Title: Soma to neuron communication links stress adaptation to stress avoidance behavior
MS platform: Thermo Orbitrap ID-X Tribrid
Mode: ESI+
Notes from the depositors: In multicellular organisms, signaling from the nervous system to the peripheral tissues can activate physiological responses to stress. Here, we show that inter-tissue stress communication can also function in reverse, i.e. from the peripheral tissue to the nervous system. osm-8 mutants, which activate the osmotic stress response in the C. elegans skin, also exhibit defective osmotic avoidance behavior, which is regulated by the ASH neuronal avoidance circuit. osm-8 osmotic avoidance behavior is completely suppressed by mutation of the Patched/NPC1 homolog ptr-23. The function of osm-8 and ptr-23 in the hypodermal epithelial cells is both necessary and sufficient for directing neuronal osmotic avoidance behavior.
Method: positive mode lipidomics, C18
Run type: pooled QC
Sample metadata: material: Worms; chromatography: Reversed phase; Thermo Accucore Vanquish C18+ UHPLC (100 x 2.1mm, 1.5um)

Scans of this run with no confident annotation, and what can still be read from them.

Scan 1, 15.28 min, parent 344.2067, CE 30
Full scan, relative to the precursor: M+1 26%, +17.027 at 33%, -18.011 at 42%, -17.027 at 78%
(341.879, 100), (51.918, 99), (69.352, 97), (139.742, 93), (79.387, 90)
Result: Tentative composition C17H30NO6+. This ion alone may not settle the call. Much of the strong signal is not assigned to this ion.

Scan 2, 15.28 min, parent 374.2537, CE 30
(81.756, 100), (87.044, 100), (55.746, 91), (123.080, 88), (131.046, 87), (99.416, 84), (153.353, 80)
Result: Tentative composition C19H36NO6+. A better scan would help confirm this. Much of the strong signal is not assigned to this ion. The spectrum may be mixed.

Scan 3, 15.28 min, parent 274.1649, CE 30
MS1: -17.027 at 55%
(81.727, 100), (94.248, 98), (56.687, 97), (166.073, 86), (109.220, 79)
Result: Tentative composition C13H24NO5+. A better scan would help confirm this. Much of the strong signal is not assigned to this ion.

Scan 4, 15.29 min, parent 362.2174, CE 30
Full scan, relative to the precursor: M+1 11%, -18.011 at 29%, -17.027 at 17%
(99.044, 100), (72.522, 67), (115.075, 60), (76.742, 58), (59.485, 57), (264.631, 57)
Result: Tentative composition C17H32NO7+. A better scan would help confirm this. Much of the strong signal is not assigned to this ion.

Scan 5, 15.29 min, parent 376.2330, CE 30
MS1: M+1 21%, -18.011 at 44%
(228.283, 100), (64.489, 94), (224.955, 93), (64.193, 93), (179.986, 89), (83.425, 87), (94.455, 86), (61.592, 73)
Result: Tentative composition C18H34NO7+. A better scan would help confirm this. Much of the strong signal is not assigned to this ion.

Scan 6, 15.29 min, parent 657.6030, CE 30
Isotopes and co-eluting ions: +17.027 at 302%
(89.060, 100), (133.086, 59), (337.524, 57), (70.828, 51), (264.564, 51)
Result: Ion formula C40H81O6+; adduct and structure open. Much of the strong signal is not assigned to this ion.

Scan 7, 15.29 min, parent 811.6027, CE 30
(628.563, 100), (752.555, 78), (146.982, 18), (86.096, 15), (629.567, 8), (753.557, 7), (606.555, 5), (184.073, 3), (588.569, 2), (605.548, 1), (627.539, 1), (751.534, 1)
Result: Ion formula C44H86NNaO8P+; adduct and structure open. What was isolated is the M+1 isotope of that ion. The spectrum may be mixed.

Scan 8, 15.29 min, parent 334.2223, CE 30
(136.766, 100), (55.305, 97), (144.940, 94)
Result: Tentative composition C16H32NO6+. A better scan would help confirm this. Much of the strong signal is not assigned to this ion. The spectrum may be mixed.

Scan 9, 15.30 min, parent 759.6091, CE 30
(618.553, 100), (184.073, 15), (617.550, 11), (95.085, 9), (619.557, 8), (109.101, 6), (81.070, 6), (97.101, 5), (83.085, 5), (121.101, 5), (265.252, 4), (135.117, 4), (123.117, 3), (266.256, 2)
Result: Tentative formulas, best first: C42H83N2O9+, score 0.53. Assuming C42H83N2O9+: fragments: 617.550 C40H73O4+, 121.101 C9H13+, 109.101 C8H13+, 97.101 C7H13+, 95.085 C7H11+, 83.085 C6H11+, 81.070 C6H9+. The spectrum may be mixed.

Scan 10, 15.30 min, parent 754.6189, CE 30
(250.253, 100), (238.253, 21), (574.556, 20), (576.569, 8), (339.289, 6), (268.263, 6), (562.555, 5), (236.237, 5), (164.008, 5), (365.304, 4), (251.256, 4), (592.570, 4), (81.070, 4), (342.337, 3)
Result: A weak lead: HexCer 38:2;O2, C44H83NO8, [M+H]+. The spectrum may be mixed.
Peak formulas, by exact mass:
236.237 C16H30N+
238.253 C16H32N+
250.253 C17H32N+
268.263 C17H34NO+
339.289 C21H39O3+
365.304 C23H41O3+
562.555 C37H72NO2+
574.556 C38H72NO2+
576.569 C38H74NO2+

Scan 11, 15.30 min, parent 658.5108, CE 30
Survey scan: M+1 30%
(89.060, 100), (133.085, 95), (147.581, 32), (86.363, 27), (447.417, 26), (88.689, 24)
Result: Likely formula C33H68O11 ([M+NH4]+, ion C33H72NO11+). A better scan would help confirm this.
Peak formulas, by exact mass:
89.060 C4H9O2+
133.085 C6H13O3+
Structure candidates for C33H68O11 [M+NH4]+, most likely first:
C13-Alcohol-10-ethoxylate, CCCCCCCCCCCCCOCCOCCOCCOCCOCCOCCOCCOCCOCCOCCO, p=30%
CC(C)CCCCCCCCCCOCCOCCOCCOCCOCCOCCOCCOCCOCCOCCO, p=3%
not listed, p=67%

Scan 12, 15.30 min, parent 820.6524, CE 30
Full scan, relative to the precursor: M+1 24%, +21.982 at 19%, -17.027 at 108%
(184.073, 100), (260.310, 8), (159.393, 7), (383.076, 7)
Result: Tentative composition C44H91N3O8P+. This ion alone may not settle the call.
Peak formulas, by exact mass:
184.073 C5H15NO4P+

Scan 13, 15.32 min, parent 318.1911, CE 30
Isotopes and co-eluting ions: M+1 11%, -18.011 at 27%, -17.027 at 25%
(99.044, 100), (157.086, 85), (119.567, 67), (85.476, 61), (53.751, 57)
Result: Tentative composition C15H28NO6+. A better scan would help confirm this. Much of the strong signal is not assigned to this ion.

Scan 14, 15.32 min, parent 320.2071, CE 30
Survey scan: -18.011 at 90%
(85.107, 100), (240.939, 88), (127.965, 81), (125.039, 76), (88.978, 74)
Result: Tentative composition C15H30NO6+. This ion alone may not settle the call. Much of the strong signal is not assigned to this ion.

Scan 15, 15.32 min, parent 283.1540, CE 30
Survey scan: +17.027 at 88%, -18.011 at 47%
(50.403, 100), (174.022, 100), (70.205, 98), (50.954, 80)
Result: Tentative composition C15H23O5+. This ion alone may not settle the call. Much of the strong signal is not assigned to this ion.

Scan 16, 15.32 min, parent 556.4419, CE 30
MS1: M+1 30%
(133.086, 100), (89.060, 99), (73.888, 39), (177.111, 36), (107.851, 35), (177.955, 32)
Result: Tentatively Octaethylene glycol monododecyl ether, CCCCCCCCCCCCOCCOCCOCCOCCOCCOCCOCCOCCO or a related isomer (C28H58O9, [M+NH4]+). Class: Organooxygen compounds.
Peak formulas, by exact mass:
89.060 C4H9O2+
133.086 C6H13O3+
177.111 C8H17O4+
Structure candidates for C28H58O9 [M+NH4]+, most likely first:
Octaethylene glycol monododecyl ether, CCCCCCCCCCCCOCCOCCOCCOCCOCCOCCOCCOCCO, p=43%
not listed, p=57%

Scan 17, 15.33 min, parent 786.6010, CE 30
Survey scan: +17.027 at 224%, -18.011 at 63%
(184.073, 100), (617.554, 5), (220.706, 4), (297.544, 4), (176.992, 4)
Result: Ion formula C44H85NO8P+; adduct and structure open.
Peak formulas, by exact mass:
184.073 C5H15NO4P+

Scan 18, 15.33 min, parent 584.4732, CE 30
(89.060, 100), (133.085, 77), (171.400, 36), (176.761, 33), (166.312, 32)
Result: Tentatively CCCCCCCCCCCCCCOCCOCCOCCOCCOCCOCCOCCOCCO or a related isomer (C30H62O9, [M+NH4]+). A better scan would help confirm this.
Peak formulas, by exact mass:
89.060 C4H9O2+
133.085 C6H13O3+
Structure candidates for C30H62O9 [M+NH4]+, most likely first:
CCCCCCCCCCCCCCOCCOCCOCCOCCOCCOCCOCCOCCO, p=55%
not listed, p=45%

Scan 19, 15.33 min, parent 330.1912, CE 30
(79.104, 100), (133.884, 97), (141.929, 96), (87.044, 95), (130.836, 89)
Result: Tentative composition C16H28NO6+. A better scan would help confirm this. Much of the strong signal is not assigned to this ion. The spectrum may be mixed.

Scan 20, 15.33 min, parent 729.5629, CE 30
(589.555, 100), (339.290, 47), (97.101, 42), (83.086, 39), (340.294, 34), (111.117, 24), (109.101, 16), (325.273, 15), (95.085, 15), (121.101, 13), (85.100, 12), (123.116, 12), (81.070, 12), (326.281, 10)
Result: Ion formula C41H79NO7P+; adduct and structure open. What was isolated is the M+1 isotope of that ion.

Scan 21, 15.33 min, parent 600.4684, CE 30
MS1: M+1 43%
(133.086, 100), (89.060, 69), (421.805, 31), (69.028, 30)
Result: Tentatively Polidocanol, CCCCCCCCCCCCOCCOCCOCCOCCOCCOCCOCCOCCOCCO or a related isomer (C30H62O10, [M+NH4]+). Class: Organooxygen compounds.
Peak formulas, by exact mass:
89.060 C4H9O2+
133.086 C6H13O3+
Structure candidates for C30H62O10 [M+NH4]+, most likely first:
Polidocanol, CCCCCCCCCCCCOCCOCCOCCOCCOCCOCCOCCOCCOCCO, p=32%
CCCCCCOCCOCCOCCOCCOCCOCCOCCOCCOCCOCCCCCC, p=12%
CCCCCCCOCCOCCOCCOCCOCCOCCOCCOCCOCCOCCCCC, p=8%
not listed, p=48%

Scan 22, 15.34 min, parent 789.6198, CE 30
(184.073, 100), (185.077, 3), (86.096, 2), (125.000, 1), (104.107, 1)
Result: Lipid PC 36:1 (C44H86NO8P, [M+H]+); chains and positions are not fixed. What was isolated is the M+1 isotope of that ion. The spectrum may be mixed.

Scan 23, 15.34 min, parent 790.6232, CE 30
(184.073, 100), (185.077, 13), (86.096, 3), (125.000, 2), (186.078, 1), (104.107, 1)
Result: Likely the lipid PC 36:1 (C44H86NO8P, [M+H]+). What was isolated is the M+2 isotope of that ion. The spectrum may be mixed.

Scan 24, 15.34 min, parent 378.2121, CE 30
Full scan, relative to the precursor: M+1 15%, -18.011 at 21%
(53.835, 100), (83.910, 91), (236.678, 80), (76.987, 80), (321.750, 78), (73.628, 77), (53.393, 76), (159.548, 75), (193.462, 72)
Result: Tentative composition C17H32NO8+. A better scan would help confirm this. Much of the strong signal is not assigned to this ion.

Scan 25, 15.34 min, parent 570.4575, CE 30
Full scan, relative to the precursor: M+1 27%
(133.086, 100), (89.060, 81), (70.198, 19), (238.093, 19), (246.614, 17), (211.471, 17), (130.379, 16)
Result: Likely formula C29H60O9 ([M+NH4]+, ion C29H64NO9+).
Peak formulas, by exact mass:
89.060 C4H9O2+
133.086 C6H13O3+

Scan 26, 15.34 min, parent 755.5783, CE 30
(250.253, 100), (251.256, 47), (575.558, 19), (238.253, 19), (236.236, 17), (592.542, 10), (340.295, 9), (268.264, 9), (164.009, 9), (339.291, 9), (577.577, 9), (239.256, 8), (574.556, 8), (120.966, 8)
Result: Ion formula C43H81NO7P+; adduct and structure open. What was isolated is the M+1 isotope of that ion. The spectrum may be mixed.

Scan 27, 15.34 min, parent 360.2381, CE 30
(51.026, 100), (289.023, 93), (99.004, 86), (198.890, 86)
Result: Ion formula C18H34NO6+; adduct and structure open. A better scan would help confirm this. Much of the strong signal is not assigned to this ion. The spectrum may be mixed.

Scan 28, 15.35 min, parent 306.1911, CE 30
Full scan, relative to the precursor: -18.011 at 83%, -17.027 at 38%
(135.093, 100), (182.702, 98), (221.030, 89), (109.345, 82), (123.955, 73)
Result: Tentative composition C14H28NO6+. This ion alone may not settle the call. Much of the strong signal is not assigned to this ion.

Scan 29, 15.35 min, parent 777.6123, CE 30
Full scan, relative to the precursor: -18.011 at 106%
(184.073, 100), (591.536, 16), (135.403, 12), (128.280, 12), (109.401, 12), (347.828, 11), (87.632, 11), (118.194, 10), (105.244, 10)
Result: A weak lead: PC 34:1, C42H82NO8P, [M+NH4]+. A better scan would help confirm this.
Peak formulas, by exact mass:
184.073 C5H15NO4P+
